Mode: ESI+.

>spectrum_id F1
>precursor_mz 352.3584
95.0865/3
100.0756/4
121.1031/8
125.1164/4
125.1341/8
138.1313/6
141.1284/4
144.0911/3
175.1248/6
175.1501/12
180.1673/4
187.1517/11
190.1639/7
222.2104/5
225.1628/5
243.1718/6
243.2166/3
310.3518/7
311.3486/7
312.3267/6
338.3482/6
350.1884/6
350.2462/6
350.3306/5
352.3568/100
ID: Ion formula probably C23H46NO+. A better scan would help confirm this. RT = 511 s

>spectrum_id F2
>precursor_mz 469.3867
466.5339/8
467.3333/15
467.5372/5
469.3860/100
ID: Ion formula probably C26H54NaO5+. This ion alone may not settle the call. RT = 511 s

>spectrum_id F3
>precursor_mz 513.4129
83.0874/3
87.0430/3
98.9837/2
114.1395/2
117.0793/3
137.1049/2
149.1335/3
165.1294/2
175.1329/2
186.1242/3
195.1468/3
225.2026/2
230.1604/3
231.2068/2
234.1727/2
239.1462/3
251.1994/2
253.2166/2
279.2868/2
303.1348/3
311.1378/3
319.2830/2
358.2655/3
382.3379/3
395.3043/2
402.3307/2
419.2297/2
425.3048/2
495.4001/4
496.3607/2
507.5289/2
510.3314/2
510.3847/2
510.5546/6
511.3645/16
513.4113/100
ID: Ion formula probably C28H58NaO6+. This ion alone may not settle the call. RT = 512 s

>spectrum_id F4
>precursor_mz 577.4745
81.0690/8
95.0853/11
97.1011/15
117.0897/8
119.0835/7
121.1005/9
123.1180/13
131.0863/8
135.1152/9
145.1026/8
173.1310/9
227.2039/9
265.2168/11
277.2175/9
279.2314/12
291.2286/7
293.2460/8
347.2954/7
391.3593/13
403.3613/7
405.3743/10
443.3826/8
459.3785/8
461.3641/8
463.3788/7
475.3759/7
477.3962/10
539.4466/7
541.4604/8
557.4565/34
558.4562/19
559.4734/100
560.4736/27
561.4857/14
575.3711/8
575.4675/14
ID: Low-mass fragments fit 121.1005 C9H13+, 97.1011 C7H13+, 95.0853 C7H11+. RT = 512 s

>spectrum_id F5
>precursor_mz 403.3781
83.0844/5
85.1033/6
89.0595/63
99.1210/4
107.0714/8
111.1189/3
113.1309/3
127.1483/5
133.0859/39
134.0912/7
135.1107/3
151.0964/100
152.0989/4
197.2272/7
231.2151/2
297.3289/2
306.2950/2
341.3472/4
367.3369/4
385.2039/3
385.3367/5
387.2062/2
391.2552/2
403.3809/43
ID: Likely formula C24H50O4 ([M+H]+, ion C24H51O4+). A better scan would help confirm this. RT = 513 s.
Peaks:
83.0844 C6H11+
127.1483 C9H19+
151.0964 C6H15O4+
403.3809 C24H51O4+ (precursor)
Possible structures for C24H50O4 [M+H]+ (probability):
0.31 2-[2-(2-octadecoxyethoxy)ethoxy]ethanol, CCCCCCCCCCCCCCCCCCOCCOCCOCCO
0.69 none of these

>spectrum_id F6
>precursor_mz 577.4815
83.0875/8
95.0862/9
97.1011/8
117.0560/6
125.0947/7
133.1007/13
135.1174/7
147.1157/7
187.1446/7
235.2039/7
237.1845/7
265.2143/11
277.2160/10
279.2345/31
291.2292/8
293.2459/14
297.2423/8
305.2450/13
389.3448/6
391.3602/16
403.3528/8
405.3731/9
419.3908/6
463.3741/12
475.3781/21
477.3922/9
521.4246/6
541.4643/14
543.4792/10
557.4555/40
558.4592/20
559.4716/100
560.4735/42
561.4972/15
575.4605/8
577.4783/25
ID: The ion is C36H65O5+. A better scan would help confirm this. RT = 513 s

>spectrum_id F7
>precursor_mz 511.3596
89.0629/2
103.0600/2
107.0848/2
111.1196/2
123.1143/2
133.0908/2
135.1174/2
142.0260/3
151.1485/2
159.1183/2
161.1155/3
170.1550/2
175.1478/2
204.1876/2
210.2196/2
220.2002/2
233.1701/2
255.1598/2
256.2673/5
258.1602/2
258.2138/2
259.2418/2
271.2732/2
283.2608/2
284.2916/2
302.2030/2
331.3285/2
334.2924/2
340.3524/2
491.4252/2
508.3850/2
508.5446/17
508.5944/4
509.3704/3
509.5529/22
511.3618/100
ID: Ion formula probably C27H52NaO7+. This ion alone may not settle the call. RT = 514 s

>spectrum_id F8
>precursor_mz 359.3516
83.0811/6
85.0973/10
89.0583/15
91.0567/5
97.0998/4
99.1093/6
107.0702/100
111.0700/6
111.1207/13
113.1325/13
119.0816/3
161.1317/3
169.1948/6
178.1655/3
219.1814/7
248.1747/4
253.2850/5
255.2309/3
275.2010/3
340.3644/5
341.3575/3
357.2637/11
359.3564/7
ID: Ion formula probably C22H47O3+. RT = 515 s.
Peaks:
107.0702 C4H11O3+
113.1325 C8H17+
169.1948 C12H25+
Possible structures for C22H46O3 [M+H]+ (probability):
0.16 1-(2-octadecan-9-yloxyethoxy)ethanol, CCCCCCCCCC(CCCCCCCC)OCCOC(C)O
0.12 2-methoxy-3-octadecoxypropan-1-ol, CCCCCCCCCCCCCCCCCCOCC(CO)OC
0.09 4-octadecoxybutane-1,3-diol, CCCCCCCCCCCCCCCCCCOCC(O)CCO
0.09 2-(2-octadecoxyethoxy)ethanol, CCCCCCCCCCCCCCCCCCOCCOCCO
0.06 2-[2-(16-methylheptadecoxy)ethoxy]ethanol, CC(C)CCCCCCCCCCCCCCCOCCOCCO
0.48 none of these

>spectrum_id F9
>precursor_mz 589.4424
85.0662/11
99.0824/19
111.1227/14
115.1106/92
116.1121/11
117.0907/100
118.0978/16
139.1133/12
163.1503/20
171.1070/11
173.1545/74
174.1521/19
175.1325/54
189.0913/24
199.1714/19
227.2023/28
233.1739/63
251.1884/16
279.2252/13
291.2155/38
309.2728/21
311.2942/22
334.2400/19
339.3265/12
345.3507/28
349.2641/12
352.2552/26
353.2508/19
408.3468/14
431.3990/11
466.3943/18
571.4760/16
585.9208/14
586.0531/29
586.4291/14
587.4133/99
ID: Low-mass fragments fit 118.0978 C4H12N3O+, 117.0907 C6H13O2+. RT = 515 s

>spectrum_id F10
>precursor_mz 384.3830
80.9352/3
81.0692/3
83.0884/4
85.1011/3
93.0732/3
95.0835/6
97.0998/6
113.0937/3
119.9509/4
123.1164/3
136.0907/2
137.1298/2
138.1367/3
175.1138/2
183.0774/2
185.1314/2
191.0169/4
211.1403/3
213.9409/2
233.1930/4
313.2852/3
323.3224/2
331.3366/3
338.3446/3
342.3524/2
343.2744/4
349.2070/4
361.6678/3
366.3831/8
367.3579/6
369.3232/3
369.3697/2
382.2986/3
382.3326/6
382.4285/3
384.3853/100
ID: Ion formula probably C24H50NO2+. RT = 516 s

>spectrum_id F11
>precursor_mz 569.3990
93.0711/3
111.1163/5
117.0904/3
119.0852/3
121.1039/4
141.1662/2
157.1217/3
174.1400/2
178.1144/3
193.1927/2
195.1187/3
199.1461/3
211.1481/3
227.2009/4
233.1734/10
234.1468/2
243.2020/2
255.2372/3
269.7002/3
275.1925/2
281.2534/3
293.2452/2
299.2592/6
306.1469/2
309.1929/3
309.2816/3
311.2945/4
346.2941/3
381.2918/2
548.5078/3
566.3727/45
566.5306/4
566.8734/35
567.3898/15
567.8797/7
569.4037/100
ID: Low-mass fragments fit 157.1217 C9H17O2+, 119.0852 C9H11+, 117.0904 C6H13O2+, 111.1163 C8H15+. RT = 517 s

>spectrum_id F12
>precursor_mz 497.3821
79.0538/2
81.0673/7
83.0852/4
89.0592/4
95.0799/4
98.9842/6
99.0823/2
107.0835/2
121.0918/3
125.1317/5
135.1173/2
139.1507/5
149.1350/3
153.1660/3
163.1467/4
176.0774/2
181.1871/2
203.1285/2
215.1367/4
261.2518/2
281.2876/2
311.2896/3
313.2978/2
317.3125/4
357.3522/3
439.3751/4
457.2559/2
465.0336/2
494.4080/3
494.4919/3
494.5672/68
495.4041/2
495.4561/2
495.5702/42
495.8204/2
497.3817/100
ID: Low-mass fragments fit 89.0592 C4H9O2+, 83.0852 C6H11+. RT = 518 s

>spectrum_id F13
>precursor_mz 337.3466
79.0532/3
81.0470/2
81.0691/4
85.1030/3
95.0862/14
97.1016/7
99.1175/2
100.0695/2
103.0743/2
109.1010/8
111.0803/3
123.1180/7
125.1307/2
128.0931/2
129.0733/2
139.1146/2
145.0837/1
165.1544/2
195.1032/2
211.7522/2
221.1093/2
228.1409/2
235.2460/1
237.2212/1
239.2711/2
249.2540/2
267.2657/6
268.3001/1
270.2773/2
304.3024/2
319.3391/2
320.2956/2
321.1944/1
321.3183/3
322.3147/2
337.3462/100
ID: Ion formula probably C23H45O+. A better scan would help confirm this. RT = 518 s

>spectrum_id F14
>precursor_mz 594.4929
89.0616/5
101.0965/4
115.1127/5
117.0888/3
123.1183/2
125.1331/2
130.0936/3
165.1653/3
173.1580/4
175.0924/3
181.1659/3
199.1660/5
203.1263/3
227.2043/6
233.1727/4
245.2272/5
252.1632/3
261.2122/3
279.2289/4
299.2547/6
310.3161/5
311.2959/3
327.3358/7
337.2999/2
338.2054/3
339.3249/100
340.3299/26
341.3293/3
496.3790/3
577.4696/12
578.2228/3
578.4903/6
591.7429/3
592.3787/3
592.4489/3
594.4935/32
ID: Ion formula probably C32H68NO8+. This ion alone may not settle the call. Some main peaks are unassigned, so the spectrum may be mixed. RT = 519 s

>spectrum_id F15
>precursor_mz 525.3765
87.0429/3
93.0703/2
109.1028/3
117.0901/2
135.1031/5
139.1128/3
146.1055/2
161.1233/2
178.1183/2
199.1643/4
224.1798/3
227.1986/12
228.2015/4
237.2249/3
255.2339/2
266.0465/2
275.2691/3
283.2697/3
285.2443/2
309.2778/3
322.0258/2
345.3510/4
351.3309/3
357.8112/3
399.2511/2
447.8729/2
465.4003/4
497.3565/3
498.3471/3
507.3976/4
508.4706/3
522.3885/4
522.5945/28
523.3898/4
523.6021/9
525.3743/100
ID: The ion is C28H54NaO7+. This ion alone may not settle the call. RT = 519 s

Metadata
Organism: Homo sapiens
Mass spectrometer: maXis impact HD
This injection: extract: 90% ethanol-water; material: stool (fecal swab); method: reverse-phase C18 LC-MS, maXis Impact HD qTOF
Project: American Gut Phase 1 - Metabolomics
Keywords: human, stool, fecal, metabolome
MassIVE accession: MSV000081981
